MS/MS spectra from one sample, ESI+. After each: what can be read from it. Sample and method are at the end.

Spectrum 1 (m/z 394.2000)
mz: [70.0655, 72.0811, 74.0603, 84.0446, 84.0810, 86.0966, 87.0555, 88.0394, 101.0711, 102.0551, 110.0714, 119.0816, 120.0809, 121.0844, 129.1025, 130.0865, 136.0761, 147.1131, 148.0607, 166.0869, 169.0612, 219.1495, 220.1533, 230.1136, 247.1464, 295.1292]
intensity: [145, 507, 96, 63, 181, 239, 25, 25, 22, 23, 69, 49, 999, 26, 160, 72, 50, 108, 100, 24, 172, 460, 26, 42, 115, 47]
Small ions: 169.0612 C7H9N2O3+, 148.0607 C5H10NO4+, 147.1131 C6H15N2O2+, 136.0761 C8H10NO+, 130.0865 C6H12NO2+, 120.0809 C8H10N+, 110.0714 C5H8N3+, 86.0966 C5H12N+, 84.0810 C5H10N+, 84.0446 C4H6NO+, 74.0603 C3H8NO+, 72.0811 C4H10N+, 70.0655 C4H8N+. Commonly read as 120.0809 (phenylalanine immonium), 86.0966 (leucine or isoleucine immonium), 84.0810 (lysine or pipecolate immonium), though other structures fit. Candidate ion formulas, none certain: C16H32N3O6S+ (score 0.12, explains 91%). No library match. RT = 66 s

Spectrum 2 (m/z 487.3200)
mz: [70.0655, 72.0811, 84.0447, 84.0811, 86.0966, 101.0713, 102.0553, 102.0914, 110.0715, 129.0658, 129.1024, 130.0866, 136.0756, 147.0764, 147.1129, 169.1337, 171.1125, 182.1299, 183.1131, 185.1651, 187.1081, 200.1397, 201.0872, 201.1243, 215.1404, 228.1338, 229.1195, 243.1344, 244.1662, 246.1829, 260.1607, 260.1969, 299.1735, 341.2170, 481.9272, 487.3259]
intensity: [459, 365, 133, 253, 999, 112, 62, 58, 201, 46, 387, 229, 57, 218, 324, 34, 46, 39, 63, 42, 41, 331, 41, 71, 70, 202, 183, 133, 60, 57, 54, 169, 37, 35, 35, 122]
Small ions: 147.1129 C6H15N2O2+, 147.0764 C5H11N2O3+, 136.0756 C8H10NO+, 130.0866 C6H12NO2+, 110.0715 C5H8N3+, 102.0914 C5H12NO+, 102.0553 C4H8NO2+, 101.0713 C4H9N2O+, 86.0966 C5H12N+, 84.0811 C5H10N+, 84.0447 C4H6NO+, 72.0811 C4H10N+, 70.0655 C4H8N+. Commonly read as 110.0715 (histidine immonium), 86.0966 (leucine or isoleucine immonium), 84.0811 (lysine or pipecolate immonium), though other structures fit. No formula scored well. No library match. RT = 68 s

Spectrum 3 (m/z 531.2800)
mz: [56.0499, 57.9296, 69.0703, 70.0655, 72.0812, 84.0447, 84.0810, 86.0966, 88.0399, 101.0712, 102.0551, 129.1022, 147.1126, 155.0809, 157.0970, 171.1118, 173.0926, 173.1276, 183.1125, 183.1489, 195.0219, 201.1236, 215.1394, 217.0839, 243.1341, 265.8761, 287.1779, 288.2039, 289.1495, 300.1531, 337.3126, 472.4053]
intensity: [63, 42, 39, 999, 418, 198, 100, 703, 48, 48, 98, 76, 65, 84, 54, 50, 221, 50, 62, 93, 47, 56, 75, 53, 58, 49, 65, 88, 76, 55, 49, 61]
Small ions: 173.0926 C7H13N2O3+, 157.0970 C7H13N2O2+, 147.1126 C6H15N2O2+, 102.0551 C4H8NO2+, 86.0966 C5H12N+, 84.0810 C5H10N+, 84.0447 C4H6NO+, 72.0812 C4H10N+, 70.0655 C4H8N+, 56.0499 C3H6N+. Commonly read as 86.0966 (leucine or isoleucine immonium), 84.0447 (glutamate or glutamine fragment), 70.0655 (proline immonium), though other structures fit. No formula scored well. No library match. RT = 69 s

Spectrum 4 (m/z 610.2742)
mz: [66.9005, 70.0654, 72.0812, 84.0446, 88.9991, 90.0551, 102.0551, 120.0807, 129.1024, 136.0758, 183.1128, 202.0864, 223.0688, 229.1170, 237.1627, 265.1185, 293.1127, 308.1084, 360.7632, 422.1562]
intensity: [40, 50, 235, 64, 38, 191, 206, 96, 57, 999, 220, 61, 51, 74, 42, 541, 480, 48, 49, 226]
Likely formula C27H39N5O11 ([M+H]+, ion C27H40N5O11+). Confidence 0.80. RT = 70 s.
Peaks: 70.0654: C4H8N+; 72.0812: C4H10N+; 84.0446: C4H6NO+; 90.0551: C3H8NO2+; 102.0551: C4H8NO2+; 120.0807: C8H10N+; 136.0758: C8H10NO+; 183.1128: C9H15N2O2+; 202.0864: C12H12NO2+; 265.1185: C13H17N2O4+; 293.1127: C14H17N2O5+; 422.1562: C19H24N3O8+

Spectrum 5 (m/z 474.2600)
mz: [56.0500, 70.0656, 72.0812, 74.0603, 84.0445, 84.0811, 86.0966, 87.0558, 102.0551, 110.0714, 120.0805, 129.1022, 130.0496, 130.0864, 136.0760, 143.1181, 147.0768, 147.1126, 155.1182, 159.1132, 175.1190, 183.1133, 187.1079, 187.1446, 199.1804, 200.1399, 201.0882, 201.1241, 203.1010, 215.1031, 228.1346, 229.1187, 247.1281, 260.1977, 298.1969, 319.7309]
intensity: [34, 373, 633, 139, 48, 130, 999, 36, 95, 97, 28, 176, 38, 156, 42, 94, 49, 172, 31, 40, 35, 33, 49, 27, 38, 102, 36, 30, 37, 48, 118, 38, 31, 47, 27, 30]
Small ions: 147.1126 C6H15N2O2+, 143.1181 C7H15N2O+, 130.0864 C6H12NO2+, 110.0714 C5H8N3+, 102.0551 C4H8NO2+, 86.0966 C5H12N+, 84.0811 C5H10N+, 74.0603 C3H8NO+, 72.0812 C4H10N+, 70.0656 C4H8N+. Commonly read as 86.0966 (leucine or isoleucine immonium), 70.0656 (proline immonium), though other structures fit. Candidate ion formulas, none certain: C25H36N3O6+ (score 0.46, explains 100%). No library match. RT = 71 s

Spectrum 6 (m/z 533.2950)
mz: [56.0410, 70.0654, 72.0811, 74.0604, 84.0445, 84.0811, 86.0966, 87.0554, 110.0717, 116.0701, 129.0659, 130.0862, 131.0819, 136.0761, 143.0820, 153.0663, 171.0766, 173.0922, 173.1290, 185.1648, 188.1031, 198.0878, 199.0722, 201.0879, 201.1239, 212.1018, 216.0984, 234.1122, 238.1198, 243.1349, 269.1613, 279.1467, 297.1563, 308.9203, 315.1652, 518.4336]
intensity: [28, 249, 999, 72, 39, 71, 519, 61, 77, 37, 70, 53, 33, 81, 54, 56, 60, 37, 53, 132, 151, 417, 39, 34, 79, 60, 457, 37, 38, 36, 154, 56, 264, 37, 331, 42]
Small ions: 173.1290 C8H17N2O2+, 171.0766 C7H11N2O3+, 153.0663 C7H9N2O2+, 143.0820 C6H11N2O2+, 136.0761 C8H10NO+, 130.0862 C6H12NO2+, 129.0659 C5H9N2O2+, 110.0717 C5H8N3+, 87.0554 C3H7N2O+, 86.0966 C5H12N+, 84.0811 C5H10N+, 74.0604 C3H8NO+, 72.0811 C4H10N+, 70.0654 C4H8N+. Commonly read as 86.0966 (leucine or isoleucine immonium), 70.0654 (proline immonium), though other structures fit. No formula scored well. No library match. RT = 71 s

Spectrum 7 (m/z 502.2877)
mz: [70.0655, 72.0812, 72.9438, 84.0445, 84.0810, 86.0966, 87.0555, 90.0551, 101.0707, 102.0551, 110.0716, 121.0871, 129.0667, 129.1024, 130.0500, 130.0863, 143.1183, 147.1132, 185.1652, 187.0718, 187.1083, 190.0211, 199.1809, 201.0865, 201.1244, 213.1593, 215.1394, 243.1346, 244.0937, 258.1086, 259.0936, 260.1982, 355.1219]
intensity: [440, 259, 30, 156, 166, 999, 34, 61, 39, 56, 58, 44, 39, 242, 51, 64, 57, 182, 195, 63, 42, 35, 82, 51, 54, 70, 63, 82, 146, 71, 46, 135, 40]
Ion formula probably C22H40N5O8+. This ion alone may not settle the call. Confidence 0.86. RT = 73 s.
Peaks: 70.0655: C4H8N+; 72.0812: C4H10N+; 84.0445: C4H6NO+; 84.0810: C5H10N+; 86.0966: C5H12N+; 90.0551: C3H8NO2+; 102.0551: C4H8NO2+; 110.0716: C5H8N3+; 130.0500: C5H8NO3+; 130.0863: C6H12NO2+; 143.1183: C7H15N2O+; 147.1132: C6H15N2O2+; 185.1652: C10H21N2O+; 187.0718: C7H11N2O4+; 187.1083: C8H15N2O3+; 199.1809: C11H23N2O+; 201.0865: C8H13N2O4+; 201.1244: C9H17N2O3+; 213.1593: C11H21N2O2+; 215.1394: C10H19N2O3+; 243.1346: C11H19N2O4+; 244.0937: C9H14N3O5+; 258.1086: C10H16N3O5+; 259.0936: C10H15N2O6+

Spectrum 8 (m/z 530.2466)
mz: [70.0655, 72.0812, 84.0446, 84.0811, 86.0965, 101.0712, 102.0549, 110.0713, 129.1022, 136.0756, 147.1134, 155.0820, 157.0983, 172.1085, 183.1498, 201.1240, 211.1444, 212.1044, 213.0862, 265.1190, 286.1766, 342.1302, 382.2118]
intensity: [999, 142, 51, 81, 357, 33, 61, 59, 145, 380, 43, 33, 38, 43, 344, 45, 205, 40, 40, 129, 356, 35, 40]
Small ions: 136.0756 C8H10NO+, 110.0713 C5H8N3+, 102.0549 C4H8NO2+, 86.0965 C5H12N+, 84.0811 C5H10N+, 84.0446 C4H6NO+, 72.0812 C4H10N+, 70.0655 C4H8N+. Commonly read as 136.0756 (tyrosine immonium), 86.0965 (leucine or isoleucine immonium), 70.0655 (proline immonium), though other structures fit. Candidate ion formulas, none certain: C20H41N3O11P+ (score 0.17, explains 95%). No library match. RT = 73 s

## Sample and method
Organism: Mus musculus
MS platform: Q Exactive
Preparation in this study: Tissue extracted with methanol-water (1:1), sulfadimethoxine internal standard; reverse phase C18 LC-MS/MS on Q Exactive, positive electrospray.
Material: caecum
Method: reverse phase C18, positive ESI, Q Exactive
Extract: methanol-water (1:1)
Study: ABX 3D Mouse Plates 1-16
Repository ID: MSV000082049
